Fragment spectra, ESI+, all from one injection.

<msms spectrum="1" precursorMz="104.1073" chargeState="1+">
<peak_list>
<Peak mz="86.0969" intensity="1000" annotation="C5H12N+ (loss of H2O)"/>
<Peak mz="104.1074" intensity="373" annotation="C5H14NO+ precursor"/>
<Peak mz="58.0658" intensity="339" annotation="C3H8N+ (loss of C2H6O)"/>
<Peak mz="60.9584" intensity="331"/>
<Peak mz="69.0705" intensity="317" annotation="C5H9+ (loss of H2O + NH3)"/>
<Peak mz="81.0148" intensity="249"/>
<Peak mz="86.0606" intensity="147"/>
<Peak mz="62.9296" intensity="100"/>
<Peak mz="59.9024" intensity="62"/>
<Peak mz="69.9189" intensity="60"/>
<Peak mz="58.0672" intensity="50"/>
</peak_list>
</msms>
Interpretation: Best ion formula, uncertain: C5H14NO+. Confidence 0.88. Retention time: 6.1 min.

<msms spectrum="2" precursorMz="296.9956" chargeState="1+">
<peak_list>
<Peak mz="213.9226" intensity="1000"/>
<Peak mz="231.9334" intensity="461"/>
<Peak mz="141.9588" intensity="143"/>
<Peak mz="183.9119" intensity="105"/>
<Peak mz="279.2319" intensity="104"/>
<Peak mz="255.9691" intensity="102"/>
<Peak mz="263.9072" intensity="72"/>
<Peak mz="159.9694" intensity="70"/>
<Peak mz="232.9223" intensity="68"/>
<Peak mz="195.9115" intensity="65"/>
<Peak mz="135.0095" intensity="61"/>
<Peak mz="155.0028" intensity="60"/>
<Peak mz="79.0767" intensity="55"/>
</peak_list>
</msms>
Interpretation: Reads as inorganic or metal-containing ion. Confidence 0.80. Retention time: 6.1 min.

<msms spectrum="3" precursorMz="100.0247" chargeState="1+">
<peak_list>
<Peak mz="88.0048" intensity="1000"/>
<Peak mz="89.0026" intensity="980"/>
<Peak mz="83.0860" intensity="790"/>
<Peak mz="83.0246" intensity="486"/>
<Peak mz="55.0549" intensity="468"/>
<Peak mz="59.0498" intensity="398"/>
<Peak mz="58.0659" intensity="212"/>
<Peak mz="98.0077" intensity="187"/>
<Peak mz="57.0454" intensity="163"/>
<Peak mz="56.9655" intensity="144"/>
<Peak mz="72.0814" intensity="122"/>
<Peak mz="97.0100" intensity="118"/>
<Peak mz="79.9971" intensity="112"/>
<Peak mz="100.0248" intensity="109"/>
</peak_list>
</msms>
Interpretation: No confident match or formula. Retention time: 6.1 min.

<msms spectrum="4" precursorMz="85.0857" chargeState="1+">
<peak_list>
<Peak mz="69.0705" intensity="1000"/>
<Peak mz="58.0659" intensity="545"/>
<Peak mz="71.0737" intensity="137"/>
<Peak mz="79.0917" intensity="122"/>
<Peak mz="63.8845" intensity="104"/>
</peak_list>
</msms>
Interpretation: Unknown. Retention time: 6.1 min.

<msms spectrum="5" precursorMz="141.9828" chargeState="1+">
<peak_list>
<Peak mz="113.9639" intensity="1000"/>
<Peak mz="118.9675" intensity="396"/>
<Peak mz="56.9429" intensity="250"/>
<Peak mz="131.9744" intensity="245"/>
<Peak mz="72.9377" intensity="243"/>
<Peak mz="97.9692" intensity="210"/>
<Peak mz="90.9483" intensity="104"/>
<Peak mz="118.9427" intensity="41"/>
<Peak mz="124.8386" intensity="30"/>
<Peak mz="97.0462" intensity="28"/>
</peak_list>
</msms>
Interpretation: Reads as inorganic or metal-containing ion. Confidence 0.80. Retention time: 6.2 min.

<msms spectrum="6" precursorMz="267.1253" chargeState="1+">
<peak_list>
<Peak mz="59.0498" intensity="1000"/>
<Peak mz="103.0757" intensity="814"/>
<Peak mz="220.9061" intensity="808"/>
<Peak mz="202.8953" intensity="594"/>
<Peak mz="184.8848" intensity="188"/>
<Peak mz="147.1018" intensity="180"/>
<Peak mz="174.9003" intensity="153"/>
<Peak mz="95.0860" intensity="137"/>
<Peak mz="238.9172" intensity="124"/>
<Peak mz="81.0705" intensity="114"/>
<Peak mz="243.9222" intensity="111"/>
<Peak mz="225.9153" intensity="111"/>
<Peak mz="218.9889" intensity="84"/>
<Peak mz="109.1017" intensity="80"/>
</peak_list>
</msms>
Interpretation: Small ions: 147.1018 C7H15O3+, 109.1017 C8H13+, 103.0757 C5H11O2+, 95.0860 C7H11+, 81.0705 C6H9+, 59.0498 C3H7O+. Retention time: 6.4 min.

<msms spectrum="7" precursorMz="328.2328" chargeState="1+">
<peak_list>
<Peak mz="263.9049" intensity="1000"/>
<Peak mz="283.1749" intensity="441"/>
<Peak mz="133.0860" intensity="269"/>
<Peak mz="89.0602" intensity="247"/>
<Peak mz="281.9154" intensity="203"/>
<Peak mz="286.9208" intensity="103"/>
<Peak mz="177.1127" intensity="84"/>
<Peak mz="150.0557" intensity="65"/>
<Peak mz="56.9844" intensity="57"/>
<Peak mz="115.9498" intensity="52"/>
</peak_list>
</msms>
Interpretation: C14H34NO7+; most likely C14H30O7 as [M+NH4]+. No structure assigned. Much of the strong signal is not assigned to this ion. Retention time: 6.5 min.

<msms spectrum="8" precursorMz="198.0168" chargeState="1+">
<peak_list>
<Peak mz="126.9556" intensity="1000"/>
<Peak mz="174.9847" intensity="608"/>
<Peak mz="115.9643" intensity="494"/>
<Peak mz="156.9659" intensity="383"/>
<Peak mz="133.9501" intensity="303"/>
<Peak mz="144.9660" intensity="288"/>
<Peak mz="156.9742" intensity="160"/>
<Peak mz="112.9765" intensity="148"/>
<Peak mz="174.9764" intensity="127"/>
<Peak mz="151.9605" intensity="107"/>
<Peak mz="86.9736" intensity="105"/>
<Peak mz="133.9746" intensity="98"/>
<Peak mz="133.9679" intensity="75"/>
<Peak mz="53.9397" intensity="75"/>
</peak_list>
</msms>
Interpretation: Reads as inorganic or metal-containing ion. Confidence 0.80. Retention time: 6.6 min.

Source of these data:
Instrument: Q Exactive
Sample metadata: run type: blank; method: C18 reversed phase UPLC, positive mode, Q Exactive
Project: Massive Cotton pos gutcontent faeces
Accession: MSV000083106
